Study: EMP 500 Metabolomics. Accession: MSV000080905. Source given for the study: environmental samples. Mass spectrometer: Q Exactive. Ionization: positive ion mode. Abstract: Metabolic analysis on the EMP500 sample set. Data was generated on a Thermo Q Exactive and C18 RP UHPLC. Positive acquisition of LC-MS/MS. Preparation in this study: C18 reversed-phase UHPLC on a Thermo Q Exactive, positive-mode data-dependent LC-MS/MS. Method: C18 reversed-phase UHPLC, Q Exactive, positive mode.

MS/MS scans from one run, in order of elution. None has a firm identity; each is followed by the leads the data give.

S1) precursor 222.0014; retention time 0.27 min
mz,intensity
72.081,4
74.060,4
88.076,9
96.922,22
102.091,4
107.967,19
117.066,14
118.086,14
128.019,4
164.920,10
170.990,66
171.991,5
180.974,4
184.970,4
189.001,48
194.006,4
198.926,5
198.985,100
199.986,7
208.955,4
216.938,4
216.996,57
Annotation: Not annotated.

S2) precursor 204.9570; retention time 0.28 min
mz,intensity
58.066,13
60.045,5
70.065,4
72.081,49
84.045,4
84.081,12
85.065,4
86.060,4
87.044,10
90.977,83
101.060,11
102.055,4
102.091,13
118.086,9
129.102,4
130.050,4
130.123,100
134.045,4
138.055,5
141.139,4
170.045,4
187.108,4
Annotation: Likely inorganic or metal-containing ion. A better scan would help confirm this.

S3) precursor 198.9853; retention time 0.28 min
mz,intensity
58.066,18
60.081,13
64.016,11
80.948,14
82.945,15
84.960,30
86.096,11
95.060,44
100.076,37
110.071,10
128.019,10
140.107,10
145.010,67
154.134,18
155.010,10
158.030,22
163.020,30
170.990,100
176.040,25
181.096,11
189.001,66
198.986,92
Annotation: Losses from the precursor: CO to 170.990.

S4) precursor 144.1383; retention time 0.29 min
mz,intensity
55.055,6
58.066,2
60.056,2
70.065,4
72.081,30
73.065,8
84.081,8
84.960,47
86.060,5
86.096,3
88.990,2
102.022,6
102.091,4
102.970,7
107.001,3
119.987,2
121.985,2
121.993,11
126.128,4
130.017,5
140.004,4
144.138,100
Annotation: Composition C8H18NO+; not identified further.

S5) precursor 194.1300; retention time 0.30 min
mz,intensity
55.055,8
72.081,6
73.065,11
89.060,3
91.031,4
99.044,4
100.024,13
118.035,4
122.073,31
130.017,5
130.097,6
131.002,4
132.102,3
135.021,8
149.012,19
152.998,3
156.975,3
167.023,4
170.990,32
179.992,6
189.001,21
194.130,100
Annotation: By mass alone: 73.065 C4H9O+, 72.081 C4H10N+, 55.055 C4H7+.

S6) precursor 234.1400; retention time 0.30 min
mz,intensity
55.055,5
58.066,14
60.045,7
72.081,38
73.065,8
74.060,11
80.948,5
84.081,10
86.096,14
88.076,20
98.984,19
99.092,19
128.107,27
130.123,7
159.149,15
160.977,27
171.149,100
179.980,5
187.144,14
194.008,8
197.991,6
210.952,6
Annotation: By mass alone: 159.149 C8H19N2O+, 99.092 C5H11N2+.

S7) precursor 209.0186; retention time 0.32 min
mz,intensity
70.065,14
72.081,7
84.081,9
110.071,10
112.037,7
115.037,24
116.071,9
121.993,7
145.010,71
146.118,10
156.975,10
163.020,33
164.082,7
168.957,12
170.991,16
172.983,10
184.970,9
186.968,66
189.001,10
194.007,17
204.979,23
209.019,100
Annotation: Not annotated.

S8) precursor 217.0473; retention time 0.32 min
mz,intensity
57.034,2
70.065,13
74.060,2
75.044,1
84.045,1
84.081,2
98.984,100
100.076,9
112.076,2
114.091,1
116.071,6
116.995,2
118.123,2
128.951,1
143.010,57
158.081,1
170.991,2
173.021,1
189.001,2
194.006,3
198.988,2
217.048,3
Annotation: By mass alone: 70.065 C4H8N+.

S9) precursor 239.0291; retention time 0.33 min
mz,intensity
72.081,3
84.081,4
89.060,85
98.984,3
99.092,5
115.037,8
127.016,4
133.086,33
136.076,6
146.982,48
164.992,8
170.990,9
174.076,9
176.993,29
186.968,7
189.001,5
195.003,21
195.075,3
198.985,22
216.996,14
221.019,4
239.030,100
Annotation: Best ion formula, uncertain: C5H13NaO7P+.
Assigned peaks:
89.060 C4H9O2+
115.037 C3H8NaO3+
127.016 C2H8O4P+
146.982 C2H5NaO4P+
164.992 C2H7NaO5P+
176.993 C3H7NaO5P+
195.003 C3H9NaO6P+
221.019 C5H11NaO6P+
239.030 C5H13NaO7P+ (precursor)
Ranked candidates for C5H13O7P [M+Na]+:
O=P(O)(O)OCCOCOCCO (in silico), p=0.05
2-C-Methylerythritol 4-phosphate, CC(O)(CO)C(O)COP(=O)(O)O, p=0.04
2,3-dihydroxypropyl 2-hydroxyethyl hydrogen phosphate, O=P(O)(OCCO)OCC(O)CO, p=0.04
other, p=0.87

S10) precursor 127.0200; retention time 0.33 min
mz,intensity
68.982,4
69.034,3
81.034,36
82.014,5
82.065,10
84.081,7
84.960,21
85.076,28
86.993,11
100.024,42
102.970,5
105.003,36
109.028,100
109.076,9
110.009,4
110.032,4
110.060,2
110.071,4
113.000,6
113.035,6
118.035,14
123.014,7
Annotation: By mass alone: 81.034 C5H5O+.

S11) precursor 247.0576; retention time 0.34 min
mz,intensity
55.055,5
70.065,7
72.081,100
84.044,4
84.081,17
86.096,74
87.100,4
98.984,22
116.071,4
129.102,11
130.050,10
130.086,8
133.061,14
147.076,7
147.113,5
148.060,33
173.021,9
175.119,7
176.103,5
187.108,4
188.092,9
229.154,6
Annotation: By mass alone: 130.050 C5H8NO3+, 86.096 C5H12N+, 84.081 C5H10N+, 72.081 C4H10N+, 70.065 C4H8N+, 55.055 C4H7+. Possible markers: 86.096 (leucine or isoleucine immonium), 84.081 (lysine or pipecolate immonium).

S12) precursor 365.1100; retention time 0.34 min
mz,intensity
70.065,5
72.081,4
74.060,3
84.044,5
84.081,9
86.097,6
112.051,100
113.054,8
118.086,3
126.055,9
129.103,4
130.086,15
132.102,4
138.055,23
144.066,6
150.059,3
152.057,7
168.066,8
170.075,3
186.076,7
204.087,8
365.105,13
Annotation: By mass alone: 168.066 C8H10NO3+, 144.066 C6H10NO3+, 138.055 C7H8NO2+, 130.086 C6H12NO2+, 86.097 C5H12N+, 84.081 C5H10N+, 70.065 C4H8N+.

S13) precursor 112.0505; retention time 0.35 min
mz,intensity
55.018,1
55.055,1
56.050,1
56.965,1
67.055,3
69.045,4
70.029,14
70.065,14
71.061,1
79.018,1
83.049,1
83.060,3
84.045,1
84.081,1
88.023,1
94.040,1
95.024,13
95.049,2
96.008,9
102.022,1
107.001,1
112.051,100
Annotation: C4H6N3O+; most likely C4H5N3O as [M+H]+. No structure assigned.
Assigned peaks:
55.018 C3H3O+
56.050 C3H6N+
69.045 C3H5N2+
70.029 C3H4NO+
94.040 C4H4N3+
95.024 C4H3N2O+
112.051 C4H6N3O+ (precursor)
Ranked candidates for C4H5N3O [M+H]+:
Isocytosine, Nc1nc(=O)cc[nH]1, p=0.35
Cytosine, N=c1ccnc(O)[nH]1, p=0.13
1,3-dihydro-1,3,5-triazepin-2-one, O=C1NC=CN=CN1, p=0.07
other, p=0.45

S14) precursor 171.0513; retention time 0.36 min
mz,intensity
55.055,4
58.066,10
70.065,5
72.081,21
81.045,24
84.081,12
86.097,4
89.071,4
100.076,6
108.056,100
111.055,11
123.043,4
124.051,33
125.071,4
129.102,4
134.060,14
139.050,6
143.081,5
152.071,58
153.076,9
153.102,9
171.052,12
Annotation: Best ion formula, uncertain: C5H7N4O3+.

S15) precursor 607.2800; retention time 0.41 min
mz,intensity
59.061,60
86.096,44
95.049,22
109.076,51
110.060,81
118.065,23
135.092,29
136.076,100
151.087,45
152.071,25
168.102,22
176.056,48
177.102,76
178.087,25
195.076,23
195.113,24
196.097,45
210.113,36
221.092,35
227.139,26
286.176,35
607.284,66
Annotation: Candidate ion formulas, none certain: C37H39N2O6+, score 0.08. By mass alone: 152.071 C8H10NO2+, 151.087 C8H11N2O+, 136.076 C8H10NO+, 135.092 C8H11N2+, 118.065 C8H8N+, 110.060 C6H8NO+, 109.076 C6H9N2+, 86.096 C5H12N+, 59.061 C2H7N2+. Possible markers: 136.076 (tyrosine immonium), 86.096 (leucine or isoleucine immonium).

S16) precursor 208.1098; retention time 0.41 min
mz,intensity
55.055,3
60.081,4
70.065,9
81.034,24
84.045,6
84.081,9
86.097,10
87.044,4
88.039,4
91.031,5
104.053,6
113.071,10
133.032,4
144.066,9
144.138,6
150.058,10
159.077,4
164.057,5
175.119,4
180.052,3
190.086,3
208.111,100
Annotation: By mass alone: 113.071 C5H9N2O+, 88.039 C3H6NO2+, 87.044 C4H7O2+, 86.097 C5H12N+, 84.081 C5H10N+, 84.045 C4H6NO+, 81.034 C5H5O+, 70.065 C4H8N+, 60.081 C3H10N+, 55.055 C4H7+. Possible markers: 86.097 (leucine or isoleucine immonium), 84.081 (lysine or pipecolate immonium), 84.045 (glutamate or glutamine fragment).

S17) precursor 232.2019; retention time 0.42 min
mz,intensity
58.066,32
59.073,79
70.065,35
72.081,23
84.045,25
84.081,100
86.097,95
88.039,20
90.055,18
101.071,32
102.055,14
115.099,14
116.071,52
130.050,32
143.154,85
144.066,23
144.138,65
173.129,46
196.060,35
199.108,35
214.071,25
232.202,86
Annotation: Candidate ion formulas, none certain: C11H26N3O2+, score 0.17. Losses from the precursor: C3H9N to 173.129. By mass alone: 144.138 C8H18NO+, 143.154 C8H19N2+, 116.071 C5H10NO2+, 102.055 C4H8NO2+, 101.071 C4H9N2O+, 90.055 C3H8NO2+, 88.039 C3H6NO2+, 86.097 C5H12N+, 84.081 C5H10N+, 72.081 C4H10N+, 70.065 C4H8N+, 58.066 C3H8N+. Possible markers: 86.097 (leucine or isoleucine immonium), 84.081 (lysine or pipecolate immonium), 70.065 (proline immonium).

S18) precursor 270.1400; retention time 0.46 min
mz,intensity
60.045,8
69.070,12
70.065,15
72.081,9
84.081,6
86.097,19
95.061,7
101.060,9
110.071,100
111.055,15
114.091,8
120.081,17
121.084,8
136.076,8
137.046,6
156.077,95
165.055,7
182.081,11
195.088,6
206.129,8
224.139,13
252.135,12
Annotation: By mass alone: 111.055 C5H7N2O+, 95.061 C5H7N2+, 70.065 C4H8N+, 69.070 C5H9+, 60.045 C2H6NO+. Possible markers: 70.065 (proline immonium).

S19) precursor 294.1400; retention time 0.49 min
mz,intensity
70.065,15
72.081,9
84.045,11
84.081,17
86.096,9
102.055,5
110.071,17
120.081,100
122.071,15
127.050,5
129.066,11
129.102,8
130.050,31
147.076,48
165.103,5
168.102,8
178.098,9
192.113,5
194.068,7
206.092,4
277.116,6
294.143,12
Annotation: By mass alone: 147.076 C5H11N2O3+, 129.066 C5H9N2O2+, 127.050 C5H7N2O2+, 122.071 C6H8N3+, 86.096 C5H12N+, 84.081 C5H10N+, 84.045 C4H6NO+, 72.081 C4H10N+, 70.065 C4H8N+. Possible markers: 84.081 (lysine or pipecolate immonium), 70.065 (proline immonium).

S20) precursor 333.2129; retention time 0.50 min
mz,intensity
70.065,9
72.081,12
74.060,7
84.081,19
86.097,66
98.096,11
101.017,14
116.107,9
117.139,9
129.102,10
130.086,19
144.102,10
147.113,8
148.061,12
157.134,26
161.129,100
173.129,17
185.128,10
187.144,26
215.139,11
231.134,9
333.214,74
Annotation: C14H29N4O5+; most likely C14H28N4O5 as [M+H]+. No structure assigned.
Assigned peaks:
70.065 C4H8N+
72.081 C4H10N+
74.060 C3H8NO+
84.081 C5H10N+
86.097 C5H12N+
98.096 C6H12N+
116.107 C6H14NO+
117.139 C6H17N2+
129.102 C6H13N2O+
130.086 C6H12NO2+
144.102 C7H14NO2+
147.113 C6H15N2O2+
148.061 C5H10NO4+
157.134 C8H17N2O+
161.129 C7H17N2O2+
173.129 C8H17N2O2+
185.128 C9H17N2O2+
187.144 C9H19N2O2+
215.139 C10H19N2O3+
231.134 C10H19N2O4+
333.214 C14H29N4O5+ (precursor)

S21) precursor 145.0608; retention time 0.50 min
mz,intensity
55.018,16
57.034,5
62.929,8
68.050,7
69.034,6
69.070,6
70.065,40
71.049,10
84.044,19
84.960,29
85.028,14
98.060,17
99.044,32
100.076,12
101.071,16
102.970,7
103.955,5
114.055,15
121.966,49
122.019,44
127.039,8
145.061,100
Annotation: C5H9N2O3+; most likely C5H8N2O3 as [M+H]+. No structure assigned.

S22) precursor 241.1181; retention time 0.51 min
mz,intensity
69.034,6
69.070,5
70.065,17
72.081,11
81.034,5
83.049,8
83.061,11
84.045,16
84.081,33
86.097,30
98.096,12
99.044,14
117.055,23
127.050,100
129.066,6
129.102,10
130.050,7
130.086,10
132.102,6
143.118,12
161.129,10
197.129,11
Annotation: Best ion formula, uncertain: C11H17N2O4+. This spectrum alone may not be enough to confirm it.
Assigned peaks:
69.034 C4H5O+
69.070 C5H9+
70.065 C4H8N+
72.081 C4H10N+
81.034 C5H5O+
83.049 C5H7O+
83.061 C4H7N2+
84.045 C4H6NO+
84.081 C5H10N+
86.097 C5H12N+
98.096 C6H12N+
99.044 C5H7O2+
117.055 C5H9O3+
127.050 C5H7N2O2+
129.066 C5H9N2O2+
129.102 C6H13N2O+
130.050 C5H8NO3+
130.086 C6H12NO2+
132.102 C6H14NO2+
143.118 C7H15N2O+
197.129 C10H17N2O2+
